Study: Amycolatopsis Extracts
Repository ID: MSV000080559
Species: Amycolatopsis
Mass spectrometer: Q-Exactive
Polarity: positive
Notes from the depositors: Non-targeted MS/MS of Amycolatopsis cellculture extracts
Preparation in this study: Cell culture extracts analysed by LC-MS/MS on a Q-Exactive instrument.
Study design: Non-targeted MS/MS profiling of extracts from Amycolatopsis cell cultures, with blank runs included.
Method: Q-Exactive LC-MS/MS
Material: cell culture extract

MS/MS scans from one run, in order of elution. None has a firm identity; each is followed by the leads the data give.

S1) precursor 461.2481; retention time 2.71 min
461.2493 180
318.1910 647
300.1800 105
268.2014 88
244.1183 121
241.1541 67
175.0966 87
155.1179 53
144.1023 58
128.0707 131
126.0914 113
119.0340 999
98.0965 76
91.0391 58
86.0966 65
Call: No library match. Tentative formulas, best first: C21H37N2O9+, score 0.46. Small ions: 144.1023 C7H14NO2+, 128.0707 C6H10NO2+, 98.0965 C6H12N+, 91.0391 C3H7O3+, 86.0966 C5H12N+.

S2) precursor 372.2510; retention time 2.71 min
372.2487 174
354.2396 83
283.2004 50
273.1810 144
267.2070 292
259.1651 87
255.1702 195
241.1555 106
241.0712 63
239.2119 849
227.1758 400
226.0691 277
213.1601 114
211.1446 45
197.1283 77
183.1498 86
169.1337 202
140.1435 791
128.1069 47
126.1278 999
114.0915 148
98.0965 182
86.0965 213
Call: Best ion formula, uncertain: C21H35NNaO3+. Another ion of the same compound would help confirm this.

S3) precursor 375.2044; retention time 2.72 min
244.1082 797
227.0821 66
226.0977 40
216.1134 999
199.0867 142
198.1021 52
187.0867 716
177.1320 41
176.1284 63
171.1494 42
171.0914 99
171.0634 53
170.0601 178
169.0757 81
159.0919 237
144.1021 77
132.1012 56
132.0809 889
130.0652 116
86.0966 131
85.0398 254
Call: [M+H]+ of C19H26N4O4; a weak lead is CC(C)CC(NC(=O)C(Cc1c[nH]c2ccccc12)NC(=O)CN)C(=O)O or something close to it. Likely class: Carboxylic acids and derivatives.
Chance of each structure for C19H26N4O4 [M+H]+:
  CC(C)CC(NC(=O)C(Cc1c[nH]c2ccccc12)NC(=O)CN)C(=O)O 6%
  CCC(C)C(NC(=O)C(Cc1c[nH]c2ccccc12)NC(=O)CN)C(=O)O 6%
  something else 88%
Assigned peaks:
  85.0398 C3H5N2O+
  86.0966 C5H12N+
  130.0652 C9H8N+
  132.0809 C9H10N+
  132.1012 C6H14NO2+
  144.1021 C7H14NO2+
  159.0919 C10H11N2+
  169.0757 C11H9N2+
  170.0601 C11H8NO+
  171.0914 C11H11N2+
  171.1494 C9H19N2O+
  176.1284 C8H18NO3+ (C11H9N3O lost)
  187.0867 C11H11N2O+ (C8H16N2O3 lost)
  198.1021 C12H12N3+ (C7H15NO4 lost)
  199.0867 C12H11N2O+ (C7H16N2O3 lost)
  216.1134 C12H14N3O+ (C7H13NO3 lost)
  226.0977 C13H12N3O+ (C6H15NO3 lost)
  227.0821 C13H11N2O2+ (C6H16N2O2 lost)
  244.1082 C13H14N3O2+ (C6H13NO2 lost)

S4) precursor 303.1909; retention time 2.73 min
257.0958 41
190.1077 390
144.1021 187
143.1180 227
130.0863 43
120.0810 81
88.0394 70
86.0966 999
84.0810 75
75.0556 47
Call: Best ion formula, uncertain: C14H27N2O5+. Likely class: Carboxylic acids and derivatives.
Assigned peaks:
  75.0556 C2H7N2O+
  84.0810 C5H10N+
  86.0966 C5H12N+
  88.0394 C3H6NO2+
  120.0810 C8H10N+ (C6H17NO5 lost)
  130.0863 C6H12NO2+ (C8H15NO3 lost)
  143.1180 C7H15N2O+ (C7H12O4 lost)
  144.1021 C7H14NO2+ (C7H13NO3 lost)
  190.1077 C8H16NO4+ (C6H11NO lost)

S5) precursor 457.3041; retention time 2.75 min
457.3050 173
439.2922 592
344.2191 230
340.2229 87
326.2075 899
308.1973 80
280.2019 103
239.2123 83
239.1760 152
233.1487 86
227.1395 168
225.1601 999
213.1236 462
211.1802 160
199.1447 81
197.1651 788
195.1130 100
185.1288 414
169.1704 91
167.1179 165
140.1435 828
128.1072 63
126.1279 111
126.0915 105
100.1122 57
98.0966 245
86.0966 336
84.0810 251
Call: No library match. Tentative formulas, best first: C20H46N2O7P+, score 0.28; C22H41N4O6+, score 0.13. Neutral losses: H2O to 439.2922. Small ions: 169.1704 C10H21N2+, 140.1435 C9H18N+, 128.1072 C7H14NO+, 126.1279 C8H16N+, 126.0915 C7H12NO+, 100.1122 C6H14N+, 98.0966 C6H12N+, 86.0966 C5H12N+, 84.0810 C5H10N+. Possible markers: 86.0966 (leucine or isoleucine immonium), 84.0810 (lysine or pipecolate immonium).

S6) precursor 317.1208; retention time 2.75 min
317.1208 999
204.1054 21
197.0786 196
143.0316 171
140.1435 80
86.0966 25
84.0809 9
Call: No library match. No formula scored well. Small ions: 86.0966 C5H12N+.

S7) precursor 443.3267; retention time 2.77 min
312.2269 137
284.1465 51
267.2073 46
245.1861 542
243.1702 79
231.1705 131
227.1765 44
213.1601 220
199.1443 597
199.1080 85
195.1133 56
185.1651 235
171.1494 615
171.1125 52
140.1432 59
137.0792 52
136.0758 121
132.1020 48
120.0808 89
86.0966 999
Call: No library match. Tentative formulas, best first: C27H43N2O3+, score 0.58. Top candidate: [M+H]+ of C27H42N2O3. Assuming C27H43N2O3+: peaks explained: 267.2073 C15H27N2O2+, 245.1861 C12H25N2O3+, 243.1702 C12H23N2O3+, 231.1705 C11H23N2O3+, 227.1765 C12H23N2O2+, 213.1601 C11H21N2O2+, 199.1443 C10H19N2O2+, 199.1080 C9H15N2O3+, 195.1133 C10H15N2O2+, 185.1651 C10H21N2O+, 171.1494 C9H19N2O+, 171.1125 C8H15N2O2+, 140.1432 C9H18N+, 136.0758 C8H10NO+, 132.1020 C6H14NO2+, 120.0808 C8H10N+, 86.0966 C5H12N+.

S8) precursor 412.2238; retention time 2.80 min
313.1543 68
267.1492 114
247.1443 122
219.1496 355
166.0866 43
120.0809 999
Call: [M+H]+ of C23H29N3O4; a weak lead is Phe-Phe-Val, CC(C)C(NC(=O)C(Cc1ccccc1)NC(=O)C(N)Cc1ccccc1)C(=O)O or something close to it. Likely class: Carboxylic acids and derivatives.
Chance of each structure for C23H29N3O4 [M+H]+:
  Phe-Phe-Val, CC(C)C(NC(=O)C(Cc1ccccc1)NC(=O)C(N)Cc1ccccc1)C(=O)O 65%
  something else 35%
Assigned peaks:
  120.0809 C8H10N+
  166.0866 C9H12NO2+
  219.1496 C13H19N2O+ (C10H11NO3 lost)
  247.1443 C14H19N2O2+ (C9H11NO2 lost)
  267.1492 C17H19N2O+ (C6H11NO3 lost)
  313.1543 C18H21N2O3+ (C5H9NO lost)

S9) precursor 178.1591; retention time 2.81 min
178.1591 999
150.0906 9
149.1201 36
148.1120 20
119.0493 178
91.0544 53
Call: Best ion formula, uncertain: C12H20N+.

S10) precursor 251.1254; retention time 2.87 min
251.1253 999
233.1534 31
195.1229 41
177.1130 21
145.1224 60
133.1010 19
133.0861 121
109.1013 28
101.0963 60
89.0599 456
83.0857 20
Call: Likely formula C12H20O4 ([M+Na]+, ion C12H20NaO4+). Another ion of the same compound would help confirm this.
Assigned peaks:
  83.0857 C6H11+ (C6H9NaO4 lost)
  89.0599 C4H9O2+ (C8H11NaO2 lost)
  101.0963 C6H13O+ (C6H7NaO3 lost)
  109.1013 C8H13+ (C4H7NaO4 lost)
  133.0861 C6H13O3+ (C6H7NaO lost)
  133.1010 C10H13+ (C2H7NaO4 lost)
  145.1224 C8H17O2+ (C4H3NaO2 lost)
  177.1130 C8H17O4+ (C4H3Na lost)
  251.1253 precursor

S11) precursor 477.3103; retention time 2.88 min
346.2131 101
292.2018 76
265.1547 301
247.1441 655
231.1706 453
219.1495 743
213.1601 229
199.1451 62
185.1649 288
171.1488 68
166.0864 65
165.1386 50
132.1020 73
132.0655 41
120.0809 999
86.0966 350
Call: Likely formula C25H40N4O5 ([M+H]+, ion C25H41N4O5+). A better scan would help confirm this.
Assigned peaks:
  86.0966 C5H12N+
  120.0809 C8H10N+
  132.0655 C5H10NO3+
  132.1020 C6H14NO2+
  165.1386 C10H17N2+
  166.0864 C9H12NO2+
  171.1488 C9H19N2O+
  185.1649 C10H21N2O+
  199.1451 C10H19N2O2+
  213.1601 C11H21N2O2+
  219.1495 C13H19N2O+
  231.1706 C11H23N2O3+
  247.1441 C14H19N2O2+
  265.1547 C14H21N2O3+
  292.2018 C16H26N3O2+ (C9H15NO3 lost)
  346.2131 C19H28N3O3+ (C6H13NO2 lost)

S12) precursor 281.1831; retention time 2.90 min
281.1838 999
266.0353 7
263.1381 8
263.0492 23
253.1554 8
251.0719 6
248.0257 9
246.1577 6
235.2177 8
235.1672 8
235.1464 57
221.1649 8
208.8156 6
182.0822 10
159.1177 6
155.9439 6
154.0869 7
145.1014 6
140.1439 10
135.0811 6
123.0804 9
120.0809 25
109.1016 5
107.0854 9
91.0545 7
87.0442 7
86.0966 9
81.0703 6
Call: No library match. No formula scored well. Small ions: 140.1439 C9H18N+, 109.1016 C8H13+, 87.0442 C4H7O2+, 86.0966 C5H12N+, 81.0703 C6H9+. Possible markers: 86.0966 (leucine or isoleucine immonium).

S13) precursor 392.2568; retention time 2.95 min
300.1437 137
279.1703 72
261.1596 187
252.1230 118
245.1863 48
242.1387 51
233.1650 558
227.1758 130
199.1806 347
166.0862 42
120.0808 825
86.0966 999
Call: [M+H]+ of C21H33N3O4; a weak lead is Leu-Ile-Phe, CCC(C)C(NC(=O)C(N)CC(C)C)C(=O)NC(Cc1ccccc1)C(=O)O or something close to it. Likely class: Polypeptides.
Chance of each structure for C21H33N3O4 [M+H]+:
  Leu-Leu-Phe, CC(C)CC(N)C(=O)NC(CC(C)C)C(=O)NC(Cc1ccccc1)C(=O)O 14%
  Ile-Leu-Phe, CCC(C)C(N)C(=O)NC(CC(C)C)C(=O)NC(Cc1ccccc1)C(=O)O 5%
  Ile-Ile-Phe, CCC(C)C(N)C(=O)NC(C(=O)NC(Cc1ccccc1)C(=O)O)C(C)CC 4%
  Leu-Ile-Phe, CCC(C)C(NC(=O)C(N)CC(C)C)C(=O)NC(Cc1ccccc1)C(=O)O 3%
  something else 74%
Assigned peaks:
  86.0966 C5H12N+
  120.0808 C8H10N+
  166.0862 C9H12NO2+
  199.1806 C11H23N2O+ (C10H11NO3 lost)
  227.1758 C12H23N2O2+ (C9H11NO2 lost)
  233.1650 C14H21N2O+ (C7H13NO3 lost)
  242.1387 C12H20NO4+ (C9H14N2 lost)
  245.1863 C12H25N2O3+ (C9H9NO lost)
  252.1230 C13H18NO4+ (C8H16N2 lost)
  261.1596 C15H21N2O2+ (C6H13NO2 lost)
  279.1703 C15H23N2O3+ (C6H11NO lost)

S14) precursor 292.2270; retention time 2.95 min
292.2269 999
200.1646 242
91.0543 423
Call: Likely formula C18H30NO2 ([M]+, ion C18H30NO2+). Likely class: Benzene and substituted derivatives.
Chance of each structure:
  C[N+](C)(CCCCCCCCC(=O)O)Cc1ccccc1 as [M]+ (in silico) 16%
  11-(benzylamino)undecanoic acid, O=C(O)CCCCCCCCCCNCc1ccccc1 as [M+H]+ 4%
  something else 80%
Assigned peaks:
  91.0543 C7H7+
  200.1646 C11H22NO2+ (C7H8 lost)
  292.2269 precursor

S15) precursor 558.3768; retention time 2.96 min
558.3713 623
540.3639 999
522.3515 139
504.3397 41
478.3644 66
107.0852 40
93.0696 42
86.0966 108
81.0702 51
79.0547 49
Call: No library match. Tentative formulas, best first: C28H52N3O8+, score 0.24. Small ions: 86.0966 C5H12N+, 81.0702 C6H9+.

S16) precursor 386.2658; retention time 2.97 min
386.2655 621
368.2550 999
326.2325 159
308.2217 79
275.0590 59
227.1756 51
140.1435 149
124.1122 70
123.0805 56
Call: Best ion formula, uncertain: C19H36N3O5+.
Assigned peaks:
  123.0805 C8H11O+
  124.1122 C8H14N+
  140.1435 C9H18N+
  227.1756 C12H23N2O2+ (C7H13NO3 lost)
  308.2217 C18H30NO3+ (CH6N2O2 lost)
  326.2325 C18H32NO4+ (CH4N2O lost)
  368.2550 C19H34N3O4+ (H2O lost)
  386.2655 precursor

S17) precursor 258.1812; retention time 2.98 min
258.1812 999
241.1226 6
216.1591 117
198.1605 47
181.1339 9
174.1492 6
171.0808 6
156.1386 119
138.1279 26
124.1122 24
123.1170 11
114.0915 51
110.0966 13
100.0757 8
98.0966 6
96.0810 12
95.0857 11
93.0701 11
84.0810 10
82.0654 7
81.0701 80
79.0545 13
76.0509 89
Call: Best ion formula, uncertain: C12H24N3O3+.
Assigned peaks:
  79.0545 C6H7+ (C6H17N3O3 lost)
  81.0701 C6H9+ (C6H15N3O3 lost)
  82.0654 C5H8N+ (C7H16N2O3 lost)
  84.0810 C5H10N+ (C7H14N2O3 lost)
  93.0701 C7H9+ (C5H15N3O3 lost)
  95.0857 C7H11+ (C5H13N3O3 lost)
  96.0810 C6H10N+ (C6H14N2O3 lost)
  98.0966 C6H12N+ (C6H12N2O3 lost)
  100.0757 C5H10NO+ (C7H14N2O2 lost)
  110.0966 C7H12N+ (C5H12N2O3 lost)
  114.0915 C6H12NO+ (C6H12N2O2 lost)
  123.1170 C9H15+ (C3H9N3O3 lost)
  124.1122 C8H14N+ (C4H10N2O3 lost)
  138.1279 C9H16N+ (C3H8N2O3 lost)
  156.1386 C9H18NO+ (C3H6N2O2 lost)
  174.1492 C9H20NO2+ (C3H4N2O lost)
  181.1339 C10H17N2O+ (C2H7NO2 lost)
  198.1605 C10H20N3O+ (C2H4O2 lost)
  216.1591 C11H22NO3+ (CH2N2 lost)
  258.1812 precursor

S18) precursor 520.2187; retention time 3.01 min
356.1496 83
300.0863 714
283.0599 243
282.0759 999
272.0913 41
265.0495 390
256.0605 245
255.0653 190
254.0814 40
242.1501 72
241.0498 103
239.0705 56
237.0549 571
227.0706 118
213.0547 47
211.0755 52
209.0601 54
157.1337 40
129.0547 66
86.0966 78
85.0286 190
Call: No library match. Tentative formulas, best first: C26H34NO10+, score 0.71. Assuming C26H34NO10+: main product ions: 356.1496 C20H22NO5+, 300.0863 C16H14NO5+, 283.0599 C16H11O5+, 282.0759 C16H12NO4+, 272.0913 C15H14NO4+, 265.0495 C16H9O4+, 256.0605 C14H10NO4+, 255.0653 C15H11O4+, 254.0814 C15H12NO3+, 241.0498 C14H9O4+, 239.0705 C15H11O3+, 237.0549 C15H9O3+, 227.0706 C14H11O3+, 213.0547 C13H9O3+, 211.0755 C14H11O2+, 209.0601 C14H9O2+, 129.0547 C6H9O3+, 85.0286 C4H5O2+.

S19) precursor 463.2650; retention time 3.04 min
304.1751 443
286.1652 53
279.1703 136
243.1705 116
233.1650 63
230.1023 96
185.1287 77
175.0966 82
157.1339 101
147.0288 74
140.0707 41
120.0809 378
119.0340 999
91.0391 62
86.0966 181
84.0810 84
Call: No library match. Tentative formulas, best first: C21H39N2O9+, score 0.47. Small ions: 157.1339 C8H17N2O+, 120.0809 C8H10N+, 91.0391 C3H7O3+, 86.0966 C5H12N+, 84.0810 C5H10N+. Possible markers: 120.0809 (phenylalanine immonium), 86.0966 (leucine or isoleucine immonium).
